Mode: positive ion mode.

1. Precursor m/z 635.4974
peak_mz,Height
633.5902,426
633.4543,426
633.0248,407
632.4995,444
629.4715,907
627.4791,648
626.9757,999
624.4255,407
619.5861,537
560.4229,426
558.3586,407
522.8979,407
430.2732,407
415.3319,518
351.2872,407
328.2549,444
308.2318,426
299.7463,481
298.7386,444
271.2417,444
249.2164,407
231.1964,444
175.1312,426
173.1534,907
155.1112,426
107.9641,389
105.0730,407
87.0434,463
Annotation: Tentative composition C37H67N2O6+. Another ion of the same compound would help confirm this. Retention 9.0 min.

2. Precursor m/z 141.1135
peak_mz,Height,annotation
141.1126,999,precursor
116.9728,59,
115.9674,70,
113.0951,59,
112.0862,395,C5H10N3+ loss of CH3N
98.9610,51,
98.0711,56,C4H8N3+ loss of C2H5N
Annotation: Likely formula C6H12N4 ([M+H]+, ion C6H13N4+). Retention 9.2 min.
Chance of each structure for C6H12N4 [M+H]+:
26% Methenamine, C1N2CN3CN1CN(C2)C3
15% 1,3,5,7-tetrazatricyclo[5.1.1.13,5]decane, C1N2CN1CN1CN(C1)C2
5% 1,3,5-triazatricyclo[3.3.1.03,7]nonan-7-amine, NC12CN3CN(CN1C3)C2
54% not listed

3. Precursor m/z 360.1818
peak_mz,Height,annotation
334.1483,34,
305.2235,31,
291.0706,31,
277.2206,31,
272.9307,49,
246.2219,31,
226.9421,31,
192.9424,29,
191.9311,31,
164.0998,45,
164.0776,151,
163.0751,999,C10H11O2+ loss of C10H15NO3
158.9710,31,
149.0192,39,
132.9886,31,
130.9969,32,
107.9688,73,
106.0392,44,
105.0337,139,C7H5O+
Annotation: [M+NH4]+ of C20H22O5; best candidate, uncertain: Di(propylene glycol) dibenzoate, CC(COCC(C)OC(=O)c1ccccc1)OC(=O)c1ccccc1. Likely class: Benzene and substituted derivatives. A better scan would help confirm this. Retention 9.5 min.
Chance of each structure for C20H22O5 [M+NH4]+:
55% Di(propylene glycol) dibenzoate, CC(COCC(C)OC(=O)c1ccccc1)OC(=O)c1ccccc1
9% 2-(2-benzoyloxypropoxy)propyl benzoate, CC(COC(=O)c1ccccc1)OCC(C)OC(=O)c1ccccc1
4% 2-(1-benzoyloxypropan-2-yloxy)propyl benzoate, CC(COC(=O)c1ccccc1)OC(C)COC(=O)c1ccccc1
3% 3-(3-benzoyloxypropoxy)propyl benzoate, O=C(OCCCOCCCOC(=O)c1ccccc1)c1ccccc1
29% not listed

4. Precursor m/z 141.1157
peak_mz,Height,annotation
141.1130,999,precursor
116.9759,45,
113.0901,51,
112.0861,410,C5H10N3+ loss of CH3N
100.1105,36,
98.0731,33,
Annotation: [M+H]+ of C6H12N4; best candidate, uncertain: Methenamine, C1N2CN3CN1CN(C2)C3. Retention 9.6 min.
Chance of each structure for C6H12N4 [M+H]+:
61% Methenamine, C1N2CN3CN1CN(C2)C3
7% 1,3,5-triazatricyclo[3.3.1.03,7]nonan-7-amine, NC12CN3CN(CN1C3)C2
4% 1,3,5,7-tetrazatricyclo[5.1.1.13,5]decane, C1N2CN1CN1CN(C1)C2
28% not listed

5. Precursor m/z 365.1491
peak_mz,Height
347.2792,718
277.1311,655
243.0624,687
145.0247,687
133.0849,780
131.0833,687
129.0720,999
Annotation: Tentative composition C19H22N2NaO4+. Another ion of the same compound would help confirm this. Retention 9.7 min.

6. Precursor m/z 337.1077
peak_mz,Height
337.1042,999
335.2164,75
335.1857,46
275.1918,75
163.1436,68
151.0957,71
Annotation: Tentative composition C18H18NaO5+. Another ion of the same compound would help confirm this. Retention 9.8 min.

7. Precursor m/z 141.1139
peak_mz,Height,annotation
141.1133,999,precursor
121.0381,32,
113.0937,37,
112.0876,307,C5H10N3+ loss of CH3N
100.1157,37,
Annotation: [M+H]+ of C6H12N4; best candidate, uncertain: Methenamine, C1N2CN3CN1CN(C2)C3. Retention 9.8 min.
Chance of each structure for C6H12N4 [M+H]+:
59% Methenamine, C1N2CN3CN1CN(C2)C3
7% 1,3,5-triazatricyclo[3.3.1.03,7]nonan-7-amine, NC12CN3CN(CN1C3)C2
4% 1,3,5,7-tetrazatricyclo[5.1.1.13,5]decane, C1N2CN1CN1CN(C1)C2
30% not listed

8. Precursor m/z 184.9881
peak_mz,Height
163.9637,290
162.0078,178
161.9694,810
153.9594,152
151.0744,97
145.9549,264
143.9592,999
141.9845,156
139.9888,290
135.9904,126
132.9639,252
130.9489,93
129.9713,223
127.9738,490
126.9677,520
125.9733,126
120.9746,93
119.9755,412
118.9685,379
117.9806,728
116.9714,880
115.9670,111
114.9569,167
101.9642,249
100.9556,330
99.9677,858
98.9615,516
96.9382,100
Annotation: Likely inorganic or metal-containing ion. Retention 9.9 min.

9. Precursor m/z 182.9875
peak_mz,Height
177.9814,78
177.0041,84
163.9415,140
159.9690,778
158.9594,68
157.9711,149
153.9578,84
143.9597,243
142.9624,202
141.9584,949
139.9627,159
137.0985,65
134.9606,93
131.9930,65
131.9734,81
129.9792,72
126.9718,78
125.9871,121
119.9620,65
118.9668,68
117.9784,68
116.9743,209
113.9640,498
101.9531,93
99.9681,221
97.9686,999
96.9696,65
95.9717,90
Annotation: Likely inorganic or metal-containing ion. Retention 10.0 min.

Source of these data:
Sample origin: Homo sapiens
Instrument: maXis
Material: skin swab
Title: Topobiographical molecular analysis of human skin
